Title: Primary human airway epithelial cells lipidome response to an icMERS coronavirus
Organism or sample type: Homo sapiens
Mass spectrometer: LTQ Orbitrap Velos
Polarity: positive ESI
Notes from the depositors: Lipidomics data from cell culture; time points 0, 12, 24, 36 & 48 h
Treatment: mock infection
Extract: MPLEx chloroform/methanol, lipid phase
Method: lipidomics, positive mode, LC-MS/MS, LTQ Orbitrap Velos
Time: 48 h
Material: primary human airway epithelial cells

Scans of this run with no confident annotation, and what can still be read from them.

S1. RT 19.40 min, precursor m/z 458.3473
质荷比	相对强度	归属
91.0539	3
93.0698	3
105.0332	5	C7H5O+
117.0695	3
121.0646	79	C8H9O+
133.0856	99
135.0805	4	C9H11O+
147.0802	12	C10H11O+
149.0957	6	C10H13O+
163.1116	3
165.0907	99	C10H13O2+
177.1117	17
204.1024	4
209.1168	39	C12H17O3+
227.1278	11	C12H19O4+
247.2052	25	C17H27O+
271.1531	8	C14H23O5+ (loss of C11H25NO)
291.2313	40
315.1796	100	C16H27O6+ (loss of C9H21N)
441.3223	6	C25H45O6+ (loss of NH3)
Annotation: Tentatively CCCCCCC(C)(C)c1ccc(OCCOCCOCCOCCOCCO)cc1 or a related isomer (C25H44O6, [M+NH4]+). Class: Benzene and substituted derivatives.
Possible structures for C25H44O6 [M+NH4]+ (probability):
CCCCCCC(C)(C)c1ccc(OCCOCCOCCOCCOCCO)cc1, p=0.26
CCCCCCCCCc1ccc(OCCOCCOCCOCCOCCO)cc1, p=0.11
CCCCCC(C)(CC)c1ccc(OCCOCCOCCOCCOCCO)cc1, p=0.04
CCC(C)CCC(CC)c1ccc(OCCOCCOCCOCCOCCO)cc1, p=0.04
not listed, p=0.55

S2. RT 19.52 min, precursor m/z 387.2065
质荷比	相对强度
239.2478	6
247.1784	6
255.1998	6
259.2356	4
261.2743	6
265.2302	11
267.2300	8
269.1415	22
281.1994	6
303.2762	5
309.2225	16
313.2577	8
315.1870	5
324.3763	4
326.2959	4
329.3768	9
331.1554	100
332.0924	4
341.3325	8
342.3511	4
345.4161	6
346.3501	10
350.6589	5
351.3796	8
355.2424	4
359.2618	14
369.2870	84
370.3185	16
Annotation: Best ion formula, uncertain: C25H27N2O2+.

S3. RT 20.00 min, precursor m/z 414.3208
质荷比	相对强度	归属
91.0539	67	C7H7+
92.0577	17
103.0760	16	C5H11O2+
105.0333	56	C7H5O+
105.0696	30	C8H9+
117.0698	32	C9H9+
121.0647	100	C8H9O+
123.1163	17	C9H15+
142.8827	13
155.1344	13
156.2060	13
165.0909	58	C10H13O2+
179.2302	11
194.1073	17
211.9674	11
217.1026	11
294.7448	15
307.8066	12
318.1380	23
322.1819	13
340.9296	12
342.2419	20
344.9768	62
351.3809	14
Annotation: Best ion formula, uncertain: C23H44NO5+.

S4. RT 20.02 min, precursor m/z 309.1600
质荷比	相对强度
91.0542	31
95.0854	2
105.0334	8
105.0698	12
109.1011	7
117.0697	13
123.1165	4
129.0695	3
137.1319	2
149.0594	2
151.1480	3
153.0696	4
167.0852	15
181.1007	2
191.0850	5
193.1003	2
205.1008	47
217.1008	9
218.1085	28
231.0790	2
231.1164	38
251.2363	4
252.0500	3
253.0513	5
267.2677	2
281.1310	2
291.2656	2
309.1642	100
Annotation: Fragments with one fitting formula: 151.1480 C11H19+, 129.0695 C10H9+, 123.1165 C9H15+, 117.0697 C9H9+, 109.1011 C8H13+, 105.0698 C8H9+, 91.0542 C7H7+. Commonly read as 91.0542 (benzyl or tropylium), though other structures fit. Ranked ion formulas (unconfirmed): C19H21N2O2+ 0.36. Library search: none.

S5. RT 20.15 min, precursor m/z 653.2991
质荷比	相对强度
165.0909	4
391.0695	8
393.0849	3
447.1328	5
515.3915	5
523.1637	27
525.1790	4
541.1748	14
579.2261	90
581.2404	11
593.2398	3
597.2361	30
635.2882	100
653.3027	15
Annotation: Mass differences fit H2O to 635.2882, C4H8 to 597.2361. Ranked ion formulas (unconfirmed): C29H49O16+ 0.82; C42H41N2O5+ 0.10. The first would be C29H48O16 as [M+H]+. Assuming C29H49O16+: main product ions: 635.2882 C29H47O15+, 597.2361 C25H41O16+, 581.2404 C25H41O15+, 579.2261 C25H39O15+, 541.1748 C21H33O16+, 525.1790 C21H33O15+, 523.1637 C21H31O15+, 447.1328 C15H27O15+, 391.0695 C11H19O15+, 165.0909 C10H13O2+. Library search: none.

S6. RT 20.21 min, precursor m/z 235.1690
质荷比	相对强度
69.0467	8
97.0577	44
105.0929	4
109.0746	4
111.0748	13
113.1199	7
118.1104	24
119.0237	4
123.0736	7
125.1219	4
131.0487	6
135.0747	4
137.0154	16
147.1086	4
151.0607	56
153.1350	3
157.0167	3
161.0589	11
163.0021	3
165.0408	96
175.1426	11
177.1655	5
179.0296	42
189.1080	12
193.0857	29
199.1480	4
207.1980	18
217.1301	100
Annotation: The ion is C15H23O2+. This scan alone may not settle the call. Some main peaks are unassigned, so the spectrum may be mixed.

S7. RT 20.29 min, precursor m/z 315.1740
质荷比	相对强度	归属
91.0541	20	C7H7+
105.0698	17	C8H9+
117.0697	100	C9H9+ (loss of C14H14O)
129.0696	8	C10H9+ (loss of C13H14O)
197.0593	13
199.0748	5
219.0800	3
237.0896	6
259.0627	5
279.1485	4
297.1268	6
Annotation: Likely formula C23H22O ([M+H]+, ion C23H23O+).
Possible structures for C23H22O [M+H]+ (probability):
1,2,5-triphenylpent-4-en-1-ol, OC(c1ccccc1)C(CC=Cc1ccccc1)c1ccccc1, p=0.18
1,2,5-triphenylpentan-3-one, O=C(CCc1ccccc1)C(Cc1ccccc1)c1ccccc1, p=0.04
OC(CCC=Cc1ccccc1)(c1ccccc1)c1ccccc1 (in silico), p=0.03
not listed, p=0.75

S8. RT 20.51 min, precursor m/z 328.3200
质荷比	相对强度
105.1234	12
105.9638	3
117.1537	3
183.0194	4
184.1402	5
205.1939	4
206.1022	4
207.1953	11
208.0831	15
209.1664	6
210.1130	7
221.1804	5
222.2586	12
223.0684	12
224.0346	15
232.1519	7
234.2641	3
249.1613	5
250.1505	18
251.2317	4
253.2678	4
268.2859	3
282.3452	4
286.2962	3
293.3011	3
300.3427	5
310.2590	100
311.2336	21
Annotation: Best ion formula, uncertain: C20H42NO2+. Some main peaks are unassigned, so the spectrum may be mixed.

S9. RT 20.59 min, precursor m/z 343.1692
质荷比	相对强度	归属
91.0540	3
105.0333	100	C7H5O+
105.0694	2
117.0697	6	C9H9+
123.1165	2
145.0641	3
149.0592	3
155.0697	4
161.0954	3
181.1009	25	C14H13+ (loss of C10H10O2)
185.1532	9
186.1571	3
189.1270	6	C13H17O+ (loss of C11H6O)
202.1797	20
203.1830	3
205.1005	5	C16H13+ (loss of C8H10O2)
223.0745	4
223.1113	15	C16H15O+ (loss of C8H8O)
242.2110	48
243.2143	14
259.1331	2
286.2364	2
287.1066	7	C20H15O2+ (loss of C4H8)
343.1689	10	precursor
Annotation: Best ion formula, uncertain: C24H23O2+. This scan alone may not settle the call.

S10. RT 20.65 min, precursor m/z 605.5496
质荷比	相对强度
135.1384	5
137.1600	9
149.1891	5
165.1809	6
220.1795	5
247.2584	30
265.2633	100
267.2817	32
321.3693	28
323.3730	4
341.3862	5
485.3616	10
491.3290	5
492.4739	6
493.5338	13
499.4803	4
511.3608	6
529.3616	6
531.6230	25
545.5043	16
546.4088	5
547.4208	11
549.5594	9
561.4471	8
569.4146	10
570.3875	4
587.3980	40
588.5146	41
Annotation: The ion is C39H73O4+. This scan alone may not settle the call. Some main peaks are unassigned, so the spectrum may be mixed.

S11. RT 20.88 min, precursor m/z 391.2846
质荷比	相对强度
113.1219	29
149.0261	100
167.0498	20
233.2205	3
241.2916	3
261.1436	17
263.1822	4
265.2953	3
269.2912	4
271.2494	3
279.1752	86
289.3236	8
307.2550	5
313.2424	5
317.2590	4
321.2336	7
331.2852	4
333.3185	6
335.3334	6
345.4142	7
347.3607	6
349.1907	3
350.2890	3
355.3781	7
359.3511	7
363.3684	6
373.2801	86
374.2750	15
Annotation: Best ion formula, uncertain: C24H39O4+. Some main peaks are unassigned, so the spectrum may be mixed.

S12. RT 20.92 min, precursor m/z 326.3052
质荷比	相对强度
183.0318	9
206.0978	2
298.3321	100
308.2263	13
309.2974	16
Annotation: The ion is C20H40NO2+. Some main peaks are unassigned, so the spectrum may be mixed.

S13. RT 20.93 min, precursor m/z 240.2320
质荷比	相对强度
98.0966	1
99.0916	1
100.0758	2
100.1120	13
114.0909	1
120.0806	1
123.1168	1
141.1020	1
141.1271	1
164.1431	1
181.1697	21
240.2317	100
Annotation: Best ion formula, uncertain: C15H30NO+.

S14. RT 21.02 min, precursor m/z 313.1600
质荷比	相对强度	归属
91.0542	21	C7H7+
105.0334	100	C7H5O+
107.0491	7	C7H7O+
115.0864	2
129.0696	4
133.0645	5	C9H9O+ (loss of C14H12)
193.1009	19	C15H13+ (loss of C8H8O)
207.1163	7	C16H15+ (loss of C7H6O)
209.0957	27	C15H13O+ (loss of C8H8)
217.1008	9	C17H13+ (loss of C6H8O)
222.1037	2
235.1113	7	C17H15O+ (loss of C6H6)
284.2945	27
285.2979	10
295.1113	3
295.1477	10	C23H19+ (loss of H2O)
313.1581	53	precursor
Annotation: Likely formula C23H20O ([M+H]+, ion C23H21O+).
Possible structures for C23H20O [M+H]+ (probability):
1,3,5-triphenylpent-2-en-1-one, O=C(C=C(CCc1ccccc1)c1ccccc1)c1ccccc1, p=0.19
2-benzyl-1,4-diphenylbut-3-en-1-one, O=C(c1ccccc1)C(C=Cc1ccccc1)Cc1ccccc1, p=0.08
[(2R,3R)-2,3-diphenylcyclobutyl]-phenylmethanone, O=C(c1ccccc1)C1CC(c2ccccc2)C1c1ccccc1, p=0.03
not listed, p=0.70

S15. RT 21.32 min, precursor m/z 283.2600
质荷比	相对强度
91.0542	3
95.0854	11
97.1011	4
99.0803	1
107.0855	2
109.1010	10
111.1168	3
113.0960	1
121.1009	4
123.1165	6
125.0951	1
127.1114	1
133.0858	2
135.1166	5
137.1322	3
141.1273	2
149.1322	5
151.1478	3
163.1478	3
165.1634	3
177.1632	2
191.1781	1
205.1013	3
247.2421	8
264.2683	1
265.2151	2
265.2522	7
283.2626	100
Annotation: No confident formula. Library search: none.

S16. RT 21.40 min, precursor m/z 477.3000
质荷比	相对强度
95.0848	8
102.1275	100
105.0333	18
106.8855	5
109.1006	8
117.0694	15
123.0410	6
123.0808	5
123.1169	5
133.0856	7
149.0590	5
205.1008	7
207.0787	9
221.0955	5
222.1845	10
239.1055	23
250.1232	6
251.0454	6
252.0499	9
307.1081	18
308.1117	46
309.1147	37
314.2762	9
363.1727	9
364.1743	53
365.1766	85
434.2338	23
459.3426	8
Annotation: Fragments with one fitting formula: 117.0694 C9H9+, 109.1006 C8H13+, 102.1275 C6H16N+, 95.0848 C7H11+. No confident formula. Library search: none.

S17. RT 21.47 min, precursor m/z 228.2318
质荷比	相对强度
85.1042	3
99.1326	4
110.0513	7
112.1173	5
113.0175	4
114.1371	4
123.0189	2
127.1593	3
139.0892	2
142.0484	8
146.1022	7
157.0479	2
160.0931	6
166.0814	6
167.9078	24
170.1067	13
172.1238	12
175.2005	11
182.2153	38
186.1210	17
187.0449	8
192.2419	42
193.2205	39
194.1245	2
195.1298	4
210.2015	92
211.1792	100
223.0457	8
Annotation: Best ion formula, uncertain: C14H30NO+. Some main peaks are unassigned, so the spectrum may be mixed.

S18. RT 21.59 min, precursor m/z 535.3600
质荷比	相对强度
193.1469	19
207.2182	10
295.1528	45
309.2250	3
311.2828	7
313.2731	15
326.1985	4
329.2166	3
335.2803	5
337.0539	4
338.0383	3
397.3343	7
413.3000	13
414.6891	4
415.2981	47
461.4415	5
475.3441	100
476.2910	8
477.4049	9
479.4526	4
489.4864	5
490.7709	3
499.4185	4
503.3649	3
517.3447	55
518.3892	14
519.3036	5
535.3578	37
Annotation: Best ion formula, uncertain: C29H52NaO7+.

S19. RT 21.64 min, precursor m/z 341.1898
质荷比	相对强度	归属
91.0542	16	C7H7+
95.0856	5	C7H11+
105.0333	62	C7H5O+
105.0698	62	C8H9+
107.0491	3
109.1011	4	C8H13+
117.0697	15	C9H9+
131.0851	8	C10H11+
133.0645	3
143.0851	5	C11H11+ (loss of C14H14O)
147.0806	3
149.0590	6
167.0851	8	C13H11+ (loss of C12H14O)
181.1008	22	C14H13+ (loss of C11H12O)
193.1009	3
205.1009	3
219.1164	11	C17H15+ (loss of C8H10O)
219.1369	4
221.0958	5	C16H13O+ (loss of C9H12)
223.1111	11	C16H15O+ (loss of C9H10)
237.1272	8	C17H17O+ (loss of C8H8)
245.1319	7	C19H17+ (loss of C6H8O)
271.1323	3
284.2936	2
285.2979	4
298.3099	100
299.3131	29
323.1775	3
Annotation: Best ion formula, uncertain: C25H25O+.
